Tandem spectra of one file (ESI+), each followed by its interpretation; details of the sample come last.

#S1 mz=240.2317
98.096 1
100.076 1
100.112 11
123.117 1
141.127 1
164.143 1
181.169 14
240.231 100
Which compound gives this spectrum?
Best ion formula, uncertain: C15H30NO+. RT 4922 s.

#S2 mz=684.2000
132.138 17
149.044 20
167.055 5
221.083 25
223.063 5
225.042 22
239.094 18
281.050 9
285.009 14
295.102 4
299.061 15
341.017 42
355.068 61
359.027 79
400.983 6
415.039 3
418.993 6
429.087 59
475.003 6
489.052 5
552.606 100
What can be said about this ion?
Reads as siloxane background ion. RT 4925 s.

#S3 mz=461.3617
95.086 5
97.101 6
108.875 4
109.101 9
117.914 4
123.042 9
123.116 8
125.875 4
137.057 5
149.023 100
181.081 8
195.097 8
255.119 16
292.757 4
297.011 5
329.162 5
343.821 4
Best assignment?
Best ion formula, uncertain: C29H49O4+. This scan alone may not settle the call. RT 4932 s.
Assigned peaks: 149.023 C8H5O3+; 123.116 C9H15+; 109.101 C8H13+; 97.101 C7H13+; 95.086 C7H11+
Possible structures for C29H48O4 [M+H]+ (probability): 1-O-decyl 2-O-undecyl benzene-1,2-dicarboxylate, CCCCCCCCCCCOC(=O)c1ccccc1C(=O)OCCCCCCCCCC, p=8%; 1-O-decyl 2-O-(9-methyldecyl) benzene-1,2-dicarboxylate, CCCCCCCCCCOC(=O)c1ccccc1C(=O)OCCCCCCCCC(C)C, p=4%; none of these, p=88%

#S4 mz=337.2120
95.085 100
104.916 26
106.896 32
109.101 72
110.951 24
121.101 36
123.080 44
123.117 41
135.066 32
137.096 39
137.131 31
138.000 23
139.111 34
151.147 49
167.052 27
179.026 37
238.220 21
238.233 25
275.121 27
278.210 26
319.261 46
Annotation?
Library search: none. Tentative formulas, best first: C16H34O5P+ 0.22; C18H29N2O4+ 0.12. Fragments with one fitting formula: 123.117 C9H15+, 121.101 C9H13+, 109.101 C8H13+, 95.085 C7H11+. RT 4942 s.

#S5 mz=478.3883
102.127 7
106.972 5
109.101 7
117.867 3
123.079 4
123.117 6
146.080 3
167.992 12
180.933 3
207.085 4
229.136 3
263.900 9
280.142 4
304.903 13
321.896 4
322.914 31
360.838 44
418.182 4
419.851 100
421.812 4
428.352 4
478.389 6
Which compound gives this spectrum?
Best ion formula, uncertain: C29H52NO4+. This scan alone may not settle the call. Much of the strong signal is not assigned to this ion. RT 4959 s.

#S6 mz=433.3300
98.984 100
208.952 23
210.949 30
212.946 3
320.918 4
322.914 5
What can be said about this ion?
Best ion formula, uncertain: C27H45O4+. This scan alone may not settle the call. Much of the strong signal is not assigned to this ion. RT 4962 s.

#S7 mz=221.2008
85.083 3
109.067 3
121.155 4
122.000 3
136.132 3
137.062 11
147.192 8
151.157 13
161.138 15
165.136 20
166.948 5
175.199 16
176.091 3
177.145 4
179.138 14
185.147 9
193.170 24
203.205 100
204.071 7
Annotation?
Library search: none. No formula scored well. Mass differences fit C2H4 to 193.170. RT 4965 s.

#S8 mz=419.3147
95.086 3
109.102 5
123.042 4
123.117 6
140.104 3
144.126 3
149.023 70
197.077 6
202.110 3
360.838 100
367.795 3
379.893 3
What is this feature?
Ion C26H43O4+, likely [M+H]+ of C26H42O4; structure open. RT 4971 s.

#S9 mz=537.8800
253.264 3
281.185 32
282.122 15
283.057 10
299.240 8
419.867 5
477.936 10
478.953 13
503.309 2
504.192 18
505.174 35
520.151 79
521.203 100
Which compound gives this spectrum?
Reads as inorganic or metal-containing ion. This scan alone may not settle the call. RT 4974 s.

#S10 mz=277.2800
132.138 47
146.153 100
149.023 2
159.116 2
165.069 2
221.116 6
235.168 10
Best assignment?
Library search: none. No formula scored well. RT 4974 s.

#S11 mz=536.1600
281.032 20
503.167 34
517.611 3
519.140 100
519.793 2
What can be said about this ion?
Reads as siloxane background ion. This scan alone may not settle the call. RT 4979 s.

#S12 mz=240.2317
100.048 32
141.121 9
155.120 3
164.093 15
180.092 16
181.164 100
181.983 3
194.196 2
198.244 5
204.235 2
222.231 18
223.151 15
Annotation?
Best ion formula, uncertain: C15H30NO+. This scan alone may not settle the call. Much of the strong signal is not assigned to this ion. RT 4990 s.

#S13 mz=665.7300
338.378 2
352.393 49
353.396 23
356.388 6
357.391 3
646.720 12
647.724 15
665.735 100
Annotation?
Reads as inorganic or metal-containing ion. This scan alone may not settle the call. RT 4990 s.

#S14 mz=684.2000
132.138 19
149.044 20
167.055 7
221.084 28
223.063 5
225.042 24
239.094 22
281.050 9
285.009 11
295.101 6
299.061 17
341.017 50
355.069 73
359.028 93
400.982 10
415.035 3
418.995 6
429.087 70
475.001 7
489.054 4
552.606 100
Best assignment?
Reads as siloxane background ion. RT 4992 s.

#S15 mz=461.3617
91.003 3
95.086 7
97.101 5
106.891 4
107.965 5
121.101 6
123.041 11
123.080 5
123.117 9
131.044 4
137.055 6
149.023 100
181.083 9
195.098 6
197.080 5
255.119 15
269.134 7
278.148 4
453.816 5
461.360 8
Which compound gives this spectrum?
Ion C29H49O4+, likely [M+H]+ of C29H48O4; structure open. Likely class: Benzene and substituted derivatives. This scan alone may not settle the call. RT 4999 s.
Assigned peaks: 461.360 precursor; 197.080 C10H13O4+; 149.023 C8H5O3+; 123.117 C9H15+; 123.080 C8H11O+; 121.101 C9H13+; 97.101 C7H13+; 95.086 C7H11+
Possible structures for C29H48O4 [M+H]+ (probability): 1-O-decyl 2-O-undecyl benzene-1,2-dicarboxylate, CCCCCCCCCCCOC(=O)c1ccccc1C(=O)OCCCCCCCCCC, p=21%; 2-henicosoxycarbonylbenzoic acid, CCCCCCCCCCCCCCCCCCCCCOC(=O)c1ccccc1C(=O)O, p=10%; none of these, p=69%

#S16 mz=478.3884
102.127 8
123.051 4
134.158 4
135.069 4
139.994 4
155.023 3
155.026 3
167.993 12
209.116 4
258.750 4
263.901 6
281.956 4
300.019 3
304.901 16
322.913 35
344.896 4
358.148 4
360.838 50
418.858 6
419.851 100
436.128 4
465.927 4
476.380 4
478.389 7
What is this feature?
Best ion formula, uncertain: C29H52NO4+. This scan alone may not settle the call. Much of the strong signal is not assigned to this ion. RT 5026 s.

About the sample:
Source: Homo sapiens
Instrument: LTQ Orbitrap Velos
Treatment: icMERS-CoV infection
Time: 0 h
Method: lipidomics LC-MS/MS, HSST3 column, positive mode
Material: primary lung fibroblasts
Project: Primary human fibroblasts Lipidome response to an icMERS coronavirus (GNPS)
